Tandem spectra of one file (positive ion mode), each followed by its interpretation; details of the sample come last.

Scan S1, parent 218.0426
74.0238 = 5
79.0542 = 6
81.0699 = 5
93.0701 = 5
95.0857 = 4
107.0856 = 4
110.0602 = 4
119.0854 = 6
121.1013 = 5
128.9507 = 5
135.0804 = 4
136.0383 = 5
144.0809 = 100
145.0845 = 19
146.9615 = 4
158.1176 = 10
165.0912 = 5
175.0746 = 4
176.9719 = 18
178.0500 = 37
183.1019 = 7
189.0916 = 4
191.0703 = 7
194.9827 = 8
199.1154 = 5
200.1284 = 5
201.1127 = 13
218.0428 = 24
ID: Fragments: 178.0500 C9H8NO3+, 93.0701 C7H9+, 79.0542 C6H7+, 74.0238 C2H4NO2+. Likely formula C9H9NO4 ([M+Na]+, ion C9H9NNaO4+). Some main peaks are unassigned, so the spectrum may be mixed. Retention time: 1.3 min.

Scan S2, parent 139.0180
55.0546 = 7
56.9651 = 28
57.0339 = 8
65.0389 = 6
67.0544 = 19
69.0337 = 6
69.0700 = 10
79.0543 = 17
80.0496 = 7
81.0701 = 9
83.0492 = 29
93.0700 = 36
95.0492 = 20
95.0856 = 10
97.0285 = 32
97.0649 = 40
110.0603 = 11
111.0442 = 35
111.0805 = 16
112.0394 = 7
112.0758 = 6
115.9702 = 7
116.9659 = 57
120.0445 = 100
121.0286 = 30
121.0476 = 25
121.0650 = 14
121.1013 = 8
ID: Small ions: 65.0389 C5H5+. Retention time: 1.4 min.

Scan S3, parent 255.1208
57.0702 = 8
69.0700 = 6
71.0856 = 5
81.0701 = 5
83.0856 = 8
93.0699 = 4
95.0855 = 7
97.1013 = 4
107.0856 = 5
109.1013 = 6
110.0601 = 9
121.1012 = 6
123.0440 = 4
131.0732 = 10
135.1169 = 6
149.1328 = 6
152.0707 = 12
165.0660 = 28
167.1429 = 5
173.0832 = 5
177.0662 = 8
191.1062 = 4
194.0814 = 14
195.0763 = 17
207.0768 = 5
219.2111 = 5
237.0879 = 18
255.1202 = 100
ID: The ion is C11H20NaO5+. This ion alone may not settle the call. Retention time: 1.4 min.

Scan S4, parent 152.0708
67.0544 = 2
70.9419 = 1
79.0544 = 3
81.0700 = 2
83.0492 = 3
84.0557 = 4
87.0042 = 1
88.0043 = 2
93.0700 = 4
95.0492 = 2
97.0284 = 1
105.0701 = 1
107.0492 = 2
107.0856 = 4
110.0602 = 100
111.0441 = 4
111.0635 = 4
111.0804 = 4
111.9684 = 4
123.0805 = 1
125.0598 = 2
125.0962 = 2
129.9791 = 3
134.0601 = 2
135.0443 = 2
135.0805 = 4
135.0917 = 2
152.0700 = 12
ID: Losses from the precursor: C2H2O to 110.0602. Fragments: 111.0441 C6H7O2+, 110.0602 C6H8NO+. [M+H]+ of C8H9NO2; best candidate, uncertain: Acetaminophen, CC(=O)Nc1ccc(O)cc1. Retention time: 1.4 min.
Candidates for C8H9NO2 [M+H]+, with the chance of each: Acetaminophen, CC(=O)Nc1ccc(O)cc1: 0.51 | 3-Acetamidophenol, CC(=O)Nc1cccc(O)c1: 0.13 | N-(6-oxocyclohexa-1,4-dien-1-yl)acetamide, CC(=O)NC1=CCC=CC1=O: 0.03 | not listed: 0.33

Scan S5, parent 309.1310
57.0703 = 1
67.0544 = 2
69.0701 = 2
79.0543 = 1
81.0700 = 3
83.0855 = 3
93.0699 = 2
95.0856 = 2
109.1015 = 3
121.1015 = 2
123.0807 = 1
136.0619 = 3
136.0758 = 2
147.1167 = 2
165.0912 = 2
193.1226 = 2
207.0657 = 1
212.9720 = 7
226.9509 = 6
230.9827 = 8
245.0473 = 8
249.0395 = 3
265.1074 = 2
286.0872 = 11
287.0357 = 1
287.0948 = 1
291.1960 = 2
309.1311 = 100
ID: Tentative composition C14H22NaO6+. This scan alone may not settle the call. Retention time: 1.4 min.

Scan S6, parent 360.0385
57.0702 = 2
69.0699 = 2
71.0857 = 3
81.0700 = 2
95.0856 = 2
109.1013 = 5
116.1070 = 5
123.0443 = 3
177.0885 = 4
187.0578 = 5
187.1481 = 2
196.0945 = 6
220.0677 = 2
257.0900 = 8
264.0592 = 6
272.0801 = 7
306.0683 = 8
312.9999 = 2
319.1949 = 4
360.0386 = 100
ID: Small ions: 123.0443 C7H7O2+, 116.1070 C6H14NO+, 109.1013 C8H13+. Retention time: 1.4 min.

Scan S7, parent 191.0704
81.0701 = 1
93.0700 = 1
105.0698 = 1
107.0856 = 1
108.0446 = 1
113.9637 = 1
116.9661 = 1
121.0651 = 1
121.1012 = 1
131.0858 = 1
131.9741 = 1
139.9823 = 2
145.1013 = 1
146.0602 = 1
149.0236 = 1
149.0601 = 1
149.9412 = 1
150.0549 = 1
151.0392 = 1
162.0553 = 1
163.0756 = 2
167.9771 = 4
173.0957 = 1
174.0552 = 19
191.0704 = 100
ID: Losses from the precursor: CO to 163.0756. Tentative composition C11H11O3+. This scan alone may not settle the call. Retention time: 1.4 min.

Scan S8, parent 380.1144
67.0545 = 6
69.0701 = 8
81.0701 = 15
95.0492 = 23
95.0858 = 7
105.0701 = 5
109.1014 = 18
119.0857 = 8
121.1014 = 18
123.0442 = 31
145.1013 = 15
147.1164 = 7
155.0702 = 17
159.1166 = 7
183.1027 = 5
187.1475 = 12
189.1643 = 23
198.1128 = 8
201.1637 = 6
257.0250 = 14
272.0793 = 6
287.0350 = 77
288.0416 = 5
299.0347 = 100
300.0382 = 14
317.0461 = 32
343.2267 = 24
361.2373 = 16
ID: Small ions: 123.0442 C7H7O2+, 109.1014 C8H13+, 95.0492 C6H7O+. Candidate ion formulas, none certain: C16H23NNaO6S+ 0.12. Retention time: 1.4 min.

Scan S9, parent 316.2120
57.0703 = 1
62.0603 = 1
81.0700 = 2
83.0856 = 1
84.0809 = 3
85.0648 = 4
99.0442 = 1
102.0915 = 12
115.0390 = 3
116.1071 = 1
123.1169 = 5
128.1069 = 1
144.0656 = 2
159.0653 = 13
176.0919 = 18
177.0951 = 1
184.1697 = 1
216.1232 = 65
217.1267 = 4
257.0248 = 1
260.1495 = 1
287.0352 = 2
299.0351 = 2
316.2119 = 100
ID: Peaks explained: 216.1232 C10H18NO4+, 176.0919 C7H14NO4+, 159.0653 C7H11O4+. [M+H]+ of C16H29NO5; best candidate, uncertain: COC(=O)CCC(=O)OCCN1C(C)(C)CC(O)CC1(C)C. Retention time: 1.4 min.
Candidates for C16H29NO5 [M+H]+, with the chance of each: COC(=O)CCC(=O)OCCN1C(C)(C)CC(O)CC1(C)C: 0.65 | C=C(CC(=O)OC)OOCCN1C(C)(C)CC(O)CC1(C)C: 0.06 | COC(=O)CCC(=O)OCCN1C(C)(C)CCC(O)C1(C)C: 0.03 | not listed: 0.26

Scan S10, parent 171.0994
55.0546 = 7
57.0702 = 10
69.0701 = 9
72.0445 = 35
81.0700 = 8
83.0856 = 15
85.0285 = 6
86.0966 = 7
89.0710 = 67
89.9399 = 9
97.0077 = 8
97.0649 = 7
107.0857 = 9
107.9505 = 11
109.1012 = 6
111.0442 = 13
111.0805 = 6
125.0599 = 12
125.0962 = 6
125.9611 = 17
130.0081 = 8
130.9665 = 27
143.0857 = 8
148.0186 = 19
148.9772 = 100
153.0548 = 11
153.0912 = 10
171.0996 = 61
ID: Small ions: 125.0599 C7H9O2+, 111.0442 C6H7O2+, 57.0702 C4H9+. Retention time: 1.4 min.

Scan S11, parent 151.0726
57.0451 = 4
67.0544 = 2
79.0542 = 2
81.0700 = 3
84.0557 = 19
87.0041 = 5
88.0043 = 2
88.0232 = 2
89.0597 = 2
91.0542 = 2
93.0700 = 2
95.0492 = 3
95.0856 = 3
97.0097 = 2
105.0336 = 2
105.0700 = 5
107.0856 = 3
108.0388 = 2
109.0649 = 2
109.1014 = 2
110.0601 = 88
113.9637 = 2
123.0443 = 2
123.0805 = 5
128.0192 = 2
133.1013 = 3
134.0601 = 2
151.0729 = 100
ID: Small ions: 110.0601 C6H8NO+, 84.0557 C3H6N3+. Retention time: 1.4 min.

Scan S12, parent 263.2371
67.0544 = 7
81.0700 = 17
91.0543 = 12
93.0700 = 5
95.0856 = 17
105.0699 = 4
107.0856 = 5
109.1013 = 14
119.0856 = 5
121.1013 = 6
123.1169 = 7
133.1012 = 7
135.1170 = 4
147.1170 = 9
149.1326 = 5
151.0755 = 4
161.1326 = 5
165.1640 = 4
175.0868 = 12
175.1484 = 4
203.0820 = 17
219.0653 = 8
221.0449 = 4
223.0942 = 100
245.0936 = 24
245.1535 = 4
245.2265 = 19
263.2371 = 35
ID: Losses from the precursor: H2O to 245.2265. Main product ions: 245.2265 C18H29+, 147.1170 C11H15+, 109.1013 C8H13+, 95.0856 C7H11+, 91.0543 C7H7+, 81.0700 C6H9+. The ion is C18H31O+. Some main peaks are unassigned, so the spectrum may be mixed. Retention time: 1.4 min.

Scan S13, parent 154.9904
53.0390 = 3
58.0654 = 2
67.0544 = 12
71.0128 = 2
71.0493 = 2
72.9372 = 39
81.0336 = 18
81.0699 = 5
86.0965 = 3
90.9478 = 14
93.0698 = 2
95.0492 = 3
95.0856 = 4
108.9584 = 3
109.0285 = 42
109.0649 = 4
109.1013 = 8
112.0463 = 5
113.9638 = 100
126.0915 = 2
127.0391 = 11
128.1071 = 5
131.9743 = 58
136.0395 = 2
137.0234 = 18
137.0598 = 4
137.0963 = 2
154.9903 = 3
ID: Likely iron adduct ion: FeC4H7N2O+. Retention time: 1.5 min.

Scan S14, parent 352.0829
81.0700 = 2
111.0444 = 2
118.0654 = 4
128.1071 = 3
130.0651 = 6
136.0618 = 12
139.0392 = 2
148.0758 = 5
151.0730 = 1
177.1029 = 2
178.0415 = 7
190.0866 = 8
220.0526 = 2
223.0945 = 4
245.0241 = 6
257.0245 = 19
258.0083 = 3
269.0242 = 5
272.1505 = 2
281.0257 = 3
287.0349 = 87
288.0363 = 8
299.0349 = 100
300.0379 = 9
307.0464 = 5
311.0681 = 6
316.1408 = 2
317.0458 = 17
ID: Losses from the precursor: H2O + NH3 to 317.0458. Main product ions: 317.0458 C13H15Cl2N2O3+, 299.0349 C13H13Cl2N2O2+, 287.0349 C12H13Cl2N2O2+, 257.0245 C11H11Cl2N2O+, 190.0866 C11H12NO2+, 178.0415 C10H9ClN+. [M+NH4]+ of C13H16Cl2N2O4; best candidate, uncertain: CC(=O)Nc1ccc(C(O)C(CO)NC(=O)C(Cl)Cl)cc1. Retention time: 1.5 min.
Candidates for C13H16Cl2N2O4 [M+NH4]+, with the chance of each: CC(=O)Nc1ccc(C(O)C(CO)NC(=O)C(Cl)Cl)cc1: 0.66 | CC(=O)Nc1cccc(C(O)C(CO)NC(=O)C(Cl)Cl)c1 (in silico): 0.03 | not listed: 0.31

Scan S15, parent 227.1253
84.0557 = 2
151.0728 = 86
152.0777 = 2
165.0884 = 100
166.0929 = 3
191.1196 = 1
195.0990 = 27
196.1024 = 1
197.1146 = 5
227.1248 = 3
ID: Losses from the precursor: CH4O to 195.0990. Retention time: 1.5 min.

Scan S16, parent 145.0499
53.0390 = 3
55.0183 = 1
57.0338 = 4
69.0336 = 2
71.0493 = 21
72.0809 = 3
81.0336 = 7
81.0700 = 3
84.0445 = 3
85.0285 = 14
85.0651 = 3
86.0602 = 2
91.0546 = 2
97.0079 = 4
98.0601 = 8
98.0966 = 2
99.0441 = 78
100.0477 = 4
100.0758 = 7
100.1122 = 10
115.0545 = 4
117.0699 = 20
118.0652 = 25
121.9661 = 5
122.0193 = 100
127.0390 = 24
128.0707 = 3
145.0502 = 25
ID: Losses from the precursor: H2O to 127.0390, CH2O2 to 99.0441, C2H4O2 to 85.0285, C2H2O3 to 71.0493. The ion is C6H9O4+. Retention time: 1.5 min.

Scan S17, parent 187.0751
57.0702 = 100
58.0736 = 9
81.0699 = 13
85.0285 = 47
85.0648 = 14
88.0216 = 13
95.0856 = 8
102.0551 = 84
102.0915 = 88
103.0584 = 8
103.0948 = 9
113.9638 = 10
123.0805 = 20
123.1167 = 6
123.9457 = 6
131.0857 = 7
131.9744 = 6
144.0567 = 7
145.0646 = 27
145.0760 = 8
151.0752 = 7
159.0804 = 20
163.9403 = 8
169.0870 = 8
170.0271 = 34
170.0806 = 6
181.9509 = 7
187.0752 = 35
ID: Losses from the precursor: CO to 159.0804, C2H2O to 145.0646. Tentative composition C12H11O2+. This scan alone may not settle the call. Retention time: 1.5 min.

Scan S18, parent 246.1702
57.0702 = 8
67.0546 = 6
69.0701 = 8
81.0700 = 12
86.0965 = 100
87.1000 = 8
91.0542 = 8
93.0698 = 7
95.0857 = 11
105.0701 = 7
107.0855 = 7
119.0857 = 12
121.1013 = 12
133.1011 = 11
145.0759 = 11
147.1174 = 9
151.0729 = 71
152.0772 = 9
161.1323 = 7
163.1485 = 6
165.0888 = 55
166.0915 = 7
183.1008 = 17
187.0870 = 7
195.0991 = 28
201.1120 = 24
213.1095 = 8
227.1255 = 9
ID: Losses from the precursor: C2H7N to 201.1120. The ion is C12H24NO4+. This scan alone may not settle the call. Retention time: 1.5 min.

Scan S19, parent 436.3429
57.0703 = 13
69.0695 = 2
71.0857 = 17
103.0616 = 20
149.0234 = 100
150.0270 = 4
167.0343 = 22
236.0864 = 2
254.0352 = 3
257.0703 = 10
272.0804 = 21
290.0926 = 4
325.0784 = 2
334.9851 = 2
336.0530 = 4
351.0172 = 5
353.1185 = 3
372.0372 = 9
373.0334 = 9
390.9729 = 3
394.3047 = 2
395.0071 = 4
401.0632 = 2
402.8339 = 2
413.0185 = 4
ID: Tentatively Diisononyl phthalate, CC(C)CCCCCCOC(=O)c1ccccc1C(=O)OCCCCCCC(C)C or a related isomer (C26H42O4, [M+NH4]+). This scan alone may not settle the call. Retention time: 1.5 min.
Candidates for C26H42O4 [M+NH4]+, with the chance of each: Diisononyl phthalate, CC(C)CCCCCCOC(=O)c1ccccc1C(=O)OCCCCCCC(C)C: 0.41 | bis(3,5,5-trimethylhexyl) benzene-1,3-dicarboxylate, CC(CCOC(=O)c1cccc(C(=O)OCCC(C)CC(C)(C)C)c1)CC(C)(C)C: 0.05 | bis(7-methyloctyl) benzene-1,4-dicarboxylate, CC(C)CCCCCCOC(=O)c1ccc(C(=O)OCCCCCCC(C)C)cc1: 0.04 | bis(2-ethylheptyl) benzene-1,4-dicarboxylate, CCCCCC(CC)COC(=O)c1ccc(C(=O)OCC(CC)CCCCC)cc1: 0.04 | Dinonyl phthalate, CCCCCCCCCOC(=O)c1ccccc1C(=O)OCCCCCCCCC: 0.04 | not listed: 0.42

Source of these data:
Species: Alternaria
Instrument: Q Exactive
Extract: ethyl acetate
Material: fungal culture extract
Time: 3 weeks
Method: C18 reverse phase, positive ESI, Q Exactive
Study: Chemical and Genetic Fungal Diversity
